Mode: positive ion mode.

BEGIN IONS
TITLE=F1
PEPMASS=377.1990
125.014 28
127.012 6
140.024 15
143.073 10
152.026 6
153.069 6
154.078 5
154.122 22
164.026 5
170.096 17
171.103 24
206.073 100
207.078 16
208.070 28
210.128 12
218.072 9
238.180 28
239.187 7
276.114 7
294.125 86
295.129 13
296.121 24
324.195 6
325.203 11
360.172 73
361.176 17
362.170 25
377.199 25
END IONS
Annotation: Low-mass fragments fit 170.096 C12H12N+, 154.122 C9H16NO+. No confident formula. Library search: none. Retention time: 4.1 min.

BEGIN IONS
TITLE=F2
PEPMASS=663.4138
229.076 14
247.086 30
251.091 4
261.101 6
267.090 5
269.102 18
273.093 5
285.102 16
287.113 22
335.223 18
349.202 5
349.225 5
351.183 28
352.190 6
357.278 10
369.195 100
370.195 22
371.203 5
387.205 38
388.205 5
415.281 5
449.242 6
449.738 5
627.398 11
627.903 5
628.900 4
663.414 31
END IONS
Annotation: Candidate ion formulas, none certain: C36H60N2O7P+ (score 0.09, explains 91%). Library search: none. Retention time: 6.0 min.

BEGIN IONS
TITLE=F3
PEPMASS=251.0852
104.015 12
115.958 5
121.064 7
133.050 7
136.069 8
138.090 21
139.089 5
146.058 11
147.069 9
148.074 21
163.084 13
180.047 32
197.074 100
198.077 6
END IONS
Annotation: Candidate ion formulas, none certain: C12H15N2O2S+ (score 0.36, explains 43%). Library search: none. Retention time: 2.8 min.

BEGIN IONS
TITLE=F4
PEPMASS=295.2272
79.055 34 C6H7+
81.033 9 C5H5O+
81.068 16
91.055 18 C7H7+
93.069 50 C7H9+
95.048 22 C6H7O+
95.085 43 C7H11+
97.064 9 C6H9O+
99.082 12
105.069 26 C8H9+
107.048 13 C7H7O+
107.084 33
109.064 11 C7H9O+
109.101 32 C8H13+
119.084 23
121.101 18 C9H13+
131.084 10
133.100 21 C10H13+
135.114 20
147.117 14 C11H15+
151.112 87 C10H15O+
152.113 12
153.126 26 C10H17O+
161.132 33 C12H17+
163.110 20
165.129 10
179.143 100 C12H19O+
277.216 20 C18H29O2+ (loss of H2O)
END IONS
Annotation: C18H31O3+; most likely C18H30O3 as [M+H]+. No structure assigned. (p = 0.81). Retention time: 6.7 min.

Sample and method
Species: Mus musculus
Acquired on: maXis
Study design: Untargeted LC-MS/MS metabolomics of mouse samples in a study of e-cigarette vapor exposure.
Extract: methanol
Method: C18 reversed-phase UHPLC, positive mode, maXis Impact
Project: SEED - - E-cig
